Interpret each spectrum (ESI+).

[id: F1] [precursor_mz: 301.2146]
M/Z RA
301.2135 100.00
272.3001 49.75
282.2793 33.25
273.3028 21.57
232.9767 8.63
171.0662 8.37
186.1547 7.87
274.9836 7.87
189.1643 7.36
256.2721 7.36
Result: Best ion formula, uncertain: C18H30NaO2+. This scan alone may not settle the call. RT 537 s.

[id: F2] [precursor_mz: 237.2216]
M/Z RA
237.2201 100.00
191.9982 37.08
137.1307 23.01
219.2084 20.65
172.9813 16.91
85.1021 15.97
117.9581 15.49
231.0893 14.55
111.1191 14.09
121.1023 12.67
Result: Likely formula C16H28O ([M+H]+, ion C16H29O+). RT 554 s.

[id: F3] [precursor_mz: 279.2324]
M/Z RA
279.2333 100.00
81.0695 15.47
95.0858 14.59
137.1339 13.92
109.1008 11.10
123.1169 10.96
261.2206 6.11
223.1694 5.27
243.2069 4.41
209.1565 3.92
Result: Likely the lipid FA 18:3 (C18H30O2, [M+H]+). RT 537 s.
Peak formulas, by exact mass: 279.2333 precursor | 261.2206 C18H29O+ | 223.1694 C14H23O2+ | 123.1169 C9H15+ | 109.1008 C8H13+ | 95.0858 C7H11+ | 81.0695 C6H9+

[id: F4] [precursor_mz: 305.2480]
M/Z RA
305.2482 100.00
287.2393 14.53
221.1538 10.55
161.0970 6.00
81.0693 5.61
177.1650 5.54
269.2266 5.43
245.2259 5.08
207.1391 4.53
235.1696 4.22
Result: Likely formula C20H32O2 ([M+H]+, ion C20H33O2+). RT 568 s.

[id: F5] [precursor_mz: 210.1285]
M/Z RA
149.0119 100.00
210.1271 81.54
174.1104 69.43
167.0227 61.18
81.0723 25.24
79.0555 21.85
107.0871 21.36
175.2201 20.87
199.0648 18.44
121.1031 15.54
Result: No confident match or formula. RT 551 s.

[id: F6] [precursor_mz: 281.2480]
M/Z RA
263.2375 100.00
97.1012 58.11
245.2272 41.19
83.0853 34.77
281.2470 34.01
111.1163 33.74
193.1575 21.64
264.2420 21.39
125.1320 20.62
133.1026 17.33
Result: Likely formula C18H32O2 ([M+H]+, ion C18H33O2+). Likely class: Fatty Acyls. RT 569 s.
Peak formulas, by exact mass: 281.2470 precursor | 263.2375 C18H31O+ | 245.2272 C18H29+ | 125.1320 C9H17+ | 111.1163 C8H15+ | 97.1012 C7H13+ | 83.0853 C6H11+

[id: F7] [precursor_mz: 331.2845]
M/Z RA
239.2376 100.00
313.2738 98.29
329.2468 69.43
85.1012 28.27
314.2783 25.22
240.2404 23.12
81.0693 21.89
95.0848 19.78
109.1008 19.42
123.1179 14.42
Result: A weak lead: MG 16:0, C19H38O4, [M+H]+. RT 558 s.
Peak formulas, by exact mass: 313.2738 C19H37O3+ | 239.2376 C16H31O+ | 123.1179 C9H15+ | 109.1008 C8H13+ | 95.0848 C7H11+ | 85.1012 C6H13+ | 81.0693 C6H9+

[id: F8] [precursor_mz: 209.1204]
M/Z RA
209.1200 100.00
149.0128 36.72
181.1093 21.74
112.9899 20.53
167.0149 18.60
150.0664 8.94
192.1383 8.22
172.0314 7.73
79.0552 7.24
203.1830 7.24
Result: Unknown. RT 528 s.

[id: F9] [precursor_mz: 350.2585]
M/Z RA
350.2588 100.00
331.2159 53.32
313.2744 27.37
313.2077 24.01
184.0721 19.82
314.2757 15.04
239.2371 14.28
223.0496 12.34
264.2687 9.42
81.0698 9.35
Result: Small ions: 81.0698 C6H9+. RT 557 s.

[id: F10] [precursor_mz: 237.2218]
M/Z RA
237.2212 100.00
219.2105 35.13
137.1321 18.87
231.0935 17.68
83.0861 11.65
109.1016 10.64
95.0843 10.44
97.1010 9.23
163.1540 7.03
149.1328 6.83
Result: Likely formula C16H28O ([M+H]+, ion C16H29O+). RT 552 s.
Peak formulas, by exact mass: 237.2212 precursor | 219.2105 C16H27+ | 149.1328 C11H17+ | 137.1321 C10H17+ | 109.1016 C8H13+ | 97.1010 C7H13+ | 83.0861 C6H11+
Structure candidates for C16H28O [M+H]+, most likely first: Isobornyl cyclohexanol, CC1C2CC(CC2C2CCCC(O)C2)C1(C)C: 22% | something else: 78%

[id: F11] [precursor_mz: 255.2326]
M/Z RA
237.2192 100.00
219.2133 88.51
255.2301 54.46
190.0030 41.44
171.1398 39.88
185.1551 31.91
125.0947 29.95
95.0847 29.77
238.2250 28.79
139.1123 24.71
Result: Composition C16H31O2+; not identified further. RT 550 s.

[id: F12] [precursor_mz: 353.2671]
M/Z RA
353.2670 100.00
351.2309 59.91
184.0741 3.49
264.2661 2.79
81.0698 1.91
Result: Composition C19H38NaO4+; not identified further. This ion alone may not settle the call. RT 560 s.

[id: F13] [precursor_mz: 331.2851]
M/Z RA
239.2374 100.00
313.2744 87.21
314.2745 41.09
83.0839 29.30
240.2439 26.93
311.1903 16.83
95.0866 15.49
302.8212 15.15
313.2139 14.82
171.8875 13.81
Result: A weak lead: MG 16:0, C19H38O4, [M+H]+. RT 550 s.
Peak formulas, by exact mass: 313.2744 C19H37O3+ | 239.2374 C16H31O+

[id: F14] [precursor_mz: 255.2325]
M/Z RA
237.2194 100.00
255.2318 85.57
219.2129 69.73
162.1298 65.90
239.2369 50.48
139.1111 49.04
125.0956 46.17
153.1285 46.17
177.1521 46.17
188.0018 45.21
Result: Composition C16H31O2+; not identified further. RT 550 s.

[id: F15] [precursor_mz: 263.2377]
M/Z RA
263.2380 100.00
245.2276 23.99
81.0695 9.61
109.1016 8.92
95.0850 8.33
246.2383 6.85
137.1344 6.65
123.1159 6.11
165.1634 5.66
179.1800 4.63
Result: Composition C18H31O+; not identified further. This scan alone may not settle the call. RT 529 s.

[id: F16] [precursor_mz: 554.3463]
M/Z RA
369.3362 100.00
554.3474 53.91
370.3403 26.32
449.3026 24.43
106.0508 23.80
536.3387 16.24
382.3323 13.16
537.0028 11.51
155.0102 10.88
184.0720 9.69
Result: A weak lead: LPS 20:0, C26H52NO9P, [M+H]+. This scan alone may not settle the call. RT 545 s.
Peak formulas, by exact mass: 554.3474 precursor | 449.3026 C23H46O6P+ | 382.3323 C23H44NO3+ | 369.3362 C23H45O3+ | 155.0102 C3H8O5P+ | 106.0508 C3H8NO3+

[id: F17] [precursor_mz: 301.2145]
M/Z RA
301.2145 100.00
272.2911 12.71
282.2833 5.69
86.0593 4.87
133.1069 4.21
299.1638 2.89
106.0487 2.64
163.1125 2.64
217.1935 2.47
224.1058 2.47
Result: Best ion formula, uncertain: C18H30NaO2+. This scan alone may not settle the call. RT 536 s.

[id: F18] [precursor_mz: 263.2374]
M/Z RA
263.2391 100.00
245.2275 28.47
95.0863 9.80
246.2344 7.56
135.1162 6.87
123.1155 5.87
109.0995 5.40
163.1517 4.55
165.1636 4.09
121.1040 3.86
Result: Precursor loses H2O to 245.2275. Small ions: 165.1636 C12H21+. RT 532 s.

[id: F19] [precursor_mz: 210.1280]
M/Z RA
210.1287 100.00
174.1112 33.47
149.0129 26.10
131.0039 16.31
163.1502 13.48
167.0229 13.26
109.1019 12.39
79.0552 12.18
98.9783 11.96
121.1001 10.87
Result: No annotation. RT 553 s.

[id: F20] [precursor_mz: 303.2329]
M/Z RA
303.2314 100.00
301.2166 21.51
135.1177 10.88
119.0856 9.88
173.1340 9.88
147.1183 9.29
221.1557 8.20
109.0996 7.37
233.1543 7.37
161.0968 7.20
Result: Composition C20H31O2+; not identified further. RT 533 s.

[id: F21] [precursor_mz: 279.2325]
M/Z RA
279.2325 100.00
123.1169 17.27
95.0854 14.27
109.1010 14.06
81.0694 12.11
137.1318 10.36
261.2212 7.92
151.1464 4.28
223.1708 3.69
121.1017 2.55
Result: Likely the lipid FA 18:3 (C18H30O2, [M+H]+). RT 536 s.
Peak formulas, by exact mass: 279.2325 precursor | 261.2212 C18H29O+ | 137.1318 C10H17+ | 123.1169 C9H15+ | 121.1017 C9H13+ | 109.1010 C8H13+ | 95.0854 C7H11+ | 81.0694 C6H9+

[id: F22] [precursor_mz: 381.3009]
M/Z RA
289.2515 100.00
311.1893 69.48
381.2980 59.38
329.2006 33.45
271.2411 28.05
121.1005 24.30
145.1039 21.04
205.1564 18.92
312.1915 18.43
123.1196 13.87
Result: Best ion formula, uncertain: C23H41O4+. RT 551 s.

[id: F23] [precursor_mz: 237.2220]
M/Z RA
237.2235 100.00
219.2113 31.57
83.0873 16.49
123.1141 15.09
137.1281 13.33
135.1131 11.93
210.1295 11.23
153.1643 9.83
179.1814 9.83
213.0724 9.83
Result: Precursor loses H2O to 219.2113. Small ions: 153.1643 C11H21+. RT 554 s.

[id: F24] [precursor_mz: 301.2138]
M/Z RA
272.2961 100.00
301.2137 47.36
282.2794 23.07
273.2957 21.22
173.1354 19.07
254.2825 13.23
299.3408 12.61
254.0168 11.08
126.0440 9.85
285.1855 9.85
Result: Best ion formula, uncertain: C18H30NaO2+. This scan alone may not settle the call. RT 540 s.

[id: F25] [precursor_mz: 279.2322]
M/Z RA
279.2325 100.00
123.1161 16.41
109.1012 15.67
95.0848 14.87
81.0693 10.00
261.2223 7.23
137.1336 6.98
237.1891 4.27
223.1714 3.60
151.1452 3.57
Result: Composition C18H31O2+; not identified further. Likely class: Fatty Acyls. RT 533 s.
Peak formulas, by exact mass: 279.2325 precursor | 261.2223 C18H29O+ | 123.1161 C9H15+ | 109.1012 C8H13+ | 95.0848 C7H11+ | 81.0693 C6H9+

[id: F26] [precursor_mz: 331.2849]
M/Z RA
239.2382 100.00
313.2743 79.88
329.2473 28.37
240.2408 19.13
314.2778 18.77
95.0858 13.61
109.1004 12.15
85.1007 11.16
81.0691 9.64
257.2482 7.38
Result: Composition C19H39O4+; not identified further. RT 557 s.

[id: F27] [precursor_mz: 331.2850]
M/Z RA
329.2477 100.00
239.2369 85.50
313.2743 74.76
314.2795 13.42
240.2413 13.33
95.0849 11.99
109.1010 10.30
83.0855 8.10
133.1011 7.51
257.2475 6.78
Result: Composition C19H39O4+; not identified further. Likely class: Glycerolipids. RT 559 s.
Peak formulas, by exact mass: 313.2743 C19H37O3+ | 257.2475 C16H33O2+ | 239.2369 C16H31O+ | 133.1011 C10H13+ | 109.1010 C8H13+ | 95.0849 C7H11+ | 83.0855 C6H11+

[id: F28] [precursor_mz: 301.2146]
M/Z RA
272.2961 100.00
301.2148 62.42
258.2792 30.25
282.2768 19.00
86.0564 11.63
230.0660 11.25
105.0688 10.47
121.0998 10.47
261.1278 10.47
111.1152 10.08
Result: Best ion formula, uncertain: C18H30NaO2+. This scan alone may not settle the call. RT 538 s.

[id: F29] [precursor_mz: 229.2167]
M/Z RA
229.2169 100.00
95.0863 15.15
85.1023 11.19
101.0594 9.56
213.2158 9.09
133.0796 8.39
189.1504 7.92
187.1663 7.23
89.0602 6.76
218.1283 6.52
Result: Likely formula C14H28O2 ([M+H]+, ion C14H29O2+). RT 536 s.

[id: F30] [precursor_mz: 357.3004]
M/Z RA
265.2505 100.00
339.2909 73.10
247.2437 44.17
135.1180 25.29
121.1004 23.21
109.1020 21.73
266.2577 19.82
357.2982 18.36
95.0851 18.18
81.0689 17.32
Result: Composition C21H41O4+; not identified further. This scan alone may not settle the call. RT 566 s.

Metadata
Sample origin: Mus musculus
Mass spectrometer: maXis
Run details: material: small intestine; treatment: poly I:C, no Streptococcus
Dataset: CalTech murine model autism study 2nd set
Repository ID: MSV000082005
